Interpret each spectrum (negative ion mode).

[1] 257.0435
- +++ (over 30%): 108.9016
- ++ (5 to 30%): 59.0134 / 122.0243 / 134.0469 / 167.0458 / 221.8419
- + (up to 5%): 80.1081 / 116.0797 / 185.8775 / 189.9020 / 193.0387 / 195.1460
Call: Best ion formula, uncertain: C8H14ClO7-. Another ion of the same compound would help confirm this. Much of the strong signal is not assigned to this ion. Eluted at 2.3 min. Energy setting: 35.

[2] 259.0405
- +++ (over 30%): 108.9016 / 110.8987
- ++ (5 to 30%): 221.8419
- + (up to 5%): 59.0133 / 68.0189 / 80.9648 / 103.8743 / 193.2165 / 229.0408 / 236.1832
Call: Likely inorganic or metal-containing ion. Eluted at 2.3 min. Energy setting: 35.

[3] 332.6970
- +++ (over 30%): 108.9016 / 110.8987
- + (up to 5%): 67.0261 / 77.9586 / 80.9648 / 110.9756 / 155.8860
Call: Likely inorganic or metal-containing ion. This scan alone may not settle the call. Eluted at 2.3 min. Energy setting: 35.

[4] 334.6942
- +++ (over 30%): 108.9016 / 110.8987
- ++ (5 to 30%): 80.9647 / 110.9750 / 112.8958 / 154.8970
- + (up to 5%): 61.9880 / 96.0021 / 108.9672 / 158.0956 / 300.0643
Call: Likely inorganic or metal-containing ion. Eluted at 2.3 min. Energy setting: 35.

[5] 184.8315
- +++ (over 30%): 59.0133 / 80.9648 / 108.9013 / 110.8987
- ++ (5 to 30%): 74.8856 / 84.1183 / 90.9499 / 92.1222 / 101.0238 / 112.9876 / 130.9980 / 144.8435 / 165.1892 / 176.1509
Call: Likely inorganic or metal-containing ion. The spectrum may be mixed. Eluted at 2.3 min. Energy setting: 35.

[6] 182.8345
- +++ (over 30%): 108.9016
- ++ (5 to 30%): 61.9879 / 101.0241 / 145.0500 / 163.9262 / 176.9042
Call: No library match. No formula scored well. Eluted at 2.3 min. Energy setting: 35.

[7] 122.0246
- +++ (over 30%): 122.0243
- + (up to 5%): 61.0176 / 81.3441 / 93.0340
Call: Ion formula C6H4NO2-; adduct and structure open. This scan alone may not settle the call. Eluted at 2.3 min. Energy setting: 35.

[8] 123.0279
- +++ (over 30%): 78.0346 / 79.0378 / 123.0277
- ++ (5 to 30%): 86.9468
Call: Likely formula C6H5NO2 ([M-H]-, ion C6H4NO2-). The selected precursor is its M+1 isotope peak. Eluted at 2.3 min. Energy setting: 35.

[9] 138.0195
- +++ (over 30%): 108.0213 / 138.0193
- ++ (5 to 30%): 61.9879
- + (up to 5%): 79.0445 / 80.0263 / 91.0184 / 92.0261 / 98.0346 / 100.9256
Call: Ion formula C6H4NO3-; adduct and structure open. Eluted at 2.3 min. Energy setting: 35.

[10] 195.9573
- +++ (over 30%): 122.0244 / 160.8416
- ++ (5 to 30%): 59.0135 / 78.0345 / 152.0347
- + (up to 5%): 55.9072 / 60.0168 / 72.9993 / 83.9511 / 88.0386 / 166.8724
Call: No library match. No formula scored well. Eluted at 2.4 min. Energy setting: 35.

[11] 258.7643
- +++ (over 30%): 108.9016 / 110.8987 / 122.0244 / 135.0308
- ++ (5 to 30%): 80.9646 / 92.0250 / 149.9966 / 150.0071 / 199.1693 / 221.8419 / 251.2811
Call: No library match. No formula scored well. The spectrum may be mixed. Eluted at 2.4 min. Energy setting: 35.

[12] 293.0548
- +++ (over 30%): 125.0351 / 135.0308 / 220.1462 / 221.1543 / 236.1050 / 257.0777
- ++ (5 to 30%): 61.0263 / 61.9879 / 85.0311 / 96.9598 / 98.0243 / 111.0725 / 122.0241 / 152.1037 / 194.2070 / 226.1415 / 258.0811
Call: Ion formula C10H14ClN2O6-; adduct and structure open. This scan alone may not settle the call. Much of the strong signal is not assigned to this ion. Eluted at 2.4 min. Energy setting: 35.

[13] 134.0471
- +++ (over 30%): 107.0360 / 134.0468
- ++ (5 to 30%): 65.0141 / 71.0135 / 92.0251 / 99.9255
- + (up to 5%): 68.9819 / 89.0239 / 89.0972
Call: Likely Adenine, Nc1nc[nH]c2ncnc1-2 (C5H5N5, [M-H]-). Eluted at 2.4 min. Energy setting: 35.
Chance of each structure for C5H5N5 [M-H]-: Adenine, Nc1nc[nH]c2ncnc1-2: 0.74 | other: 0.26
Annotated peaks: 65.0141 C3HN2- | 92.0251 C4H2N3- | 107.0360 C4H3N4- | 134.0468 C5H4N5- precursor

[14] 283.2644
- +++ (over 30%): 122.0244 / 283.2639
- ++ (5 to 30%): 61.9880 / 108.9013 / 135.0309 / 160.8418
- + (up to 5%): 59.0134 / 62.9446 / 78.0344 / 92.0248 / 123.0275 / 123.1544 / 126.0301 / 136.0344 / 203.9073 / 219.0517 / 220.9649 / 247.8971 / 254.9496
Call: Best ion formula, uncertain: C18H35O2-. The spectrum may be mixed. Eluted at 2.4 min. Energy setting: 35.

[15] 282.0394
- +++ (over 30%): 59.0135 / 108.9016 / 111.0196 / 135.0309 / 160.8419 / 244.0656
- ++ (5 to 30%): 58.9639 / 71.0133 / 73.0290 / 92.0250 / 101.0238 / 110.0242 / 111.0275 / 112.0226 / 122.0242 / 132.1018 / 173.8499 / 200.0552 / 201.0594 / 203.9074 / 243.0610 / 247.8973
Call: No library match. No formula scored well. Eluted at 2.4 min. Energy setting: 35.

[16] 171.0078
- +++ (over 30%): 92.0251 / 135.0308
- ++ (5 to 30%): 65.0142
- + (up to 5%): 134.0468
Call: Ion formula C5H4ClN4O-; adduct and structure open. Eluted at 2.4 min. Energy setting: 35.
Chance of each structure for C5H4N4O [M+Cl]-: Hypoxanthine, Oc1ncnc2nc[nH]c12: 0.30 | other: 0.70
Annotated peaks: 65.0142 C3HN2- | 92.0251 C4H2N3- | 135.0308 C5H3N4O-

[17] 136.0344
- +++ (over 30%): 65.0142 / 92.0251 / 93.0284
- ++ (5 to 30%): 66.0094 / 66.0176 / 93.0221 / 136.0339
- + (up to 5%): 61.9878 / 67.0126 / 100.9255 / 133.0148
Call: Likely formula C5H4N4O ([M-H]-, ion C5H3N4O-). The selected precursor is its M+1 isotope peak. Eluted at 2.4 min. Energy setting: 35.

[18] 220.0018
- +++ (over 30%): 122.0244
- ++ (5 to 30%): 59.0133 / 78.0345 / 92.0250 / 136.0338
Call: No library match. Ranked ion formulas (unconfirmed): C6H7NO6P- (73% of fragment height); C7H7ClNO5- (73% of fragment height). The first would be C6H8NO6P as [M-H]-. Assuming C6H7NO6P-: peaks explained: 122.0244 C6H4NO2-, 78.0345 C5H4N-, 59.0133 C2H3O2-. Neutral losses: H3PO4 to 122.0244. Eluted at 2.4 min. Energy setting: 35.

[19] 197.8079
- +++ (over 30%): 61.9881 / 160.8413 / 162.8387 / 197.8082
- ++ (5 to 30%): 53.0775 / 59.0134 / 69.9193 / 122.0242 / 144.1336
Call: Likely inorganic or metal-containing ion. This scan alone may not settle the call. Eluted at 2.4 min. Energy setting: 35.

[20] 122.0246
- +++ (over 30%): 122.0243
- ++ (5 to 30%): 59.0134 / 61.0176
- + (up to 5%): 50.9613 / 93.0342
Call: Best ion formula, uncertain: C6H4NO2-. This scan alone may not settle the call. Eluted at 2.4 min. Energy setting: 35.

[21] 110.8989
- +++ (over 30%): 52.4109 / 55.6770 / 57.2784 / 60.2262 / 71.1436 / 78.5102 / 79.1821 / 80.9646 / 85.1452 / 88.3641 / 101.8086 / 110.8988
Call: Likely inorganic or metal-containing ion. This scan alone may not settle the call. The spectrum may be mixed. Eluted at 2.4 min. Energy setting: 35.

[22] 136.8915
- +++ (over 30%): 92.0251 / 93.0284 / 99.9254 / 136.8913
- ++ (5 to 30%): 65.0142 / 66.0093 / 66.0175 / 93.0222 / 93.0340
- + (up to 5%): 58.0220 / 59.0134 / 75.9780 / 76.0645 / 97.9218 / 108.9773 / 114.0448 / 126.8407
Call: Likely inorganic or metal-containing ion. This scan alone may not settle the call. Eluted at 2.4 min. Energy setting: 35.

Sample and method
Species: Vibrio cholerae
MS platform: Thermo Fusion Orbitrap
Material: bacterial cells
Strain: N16961 background
Method: hilic neg
This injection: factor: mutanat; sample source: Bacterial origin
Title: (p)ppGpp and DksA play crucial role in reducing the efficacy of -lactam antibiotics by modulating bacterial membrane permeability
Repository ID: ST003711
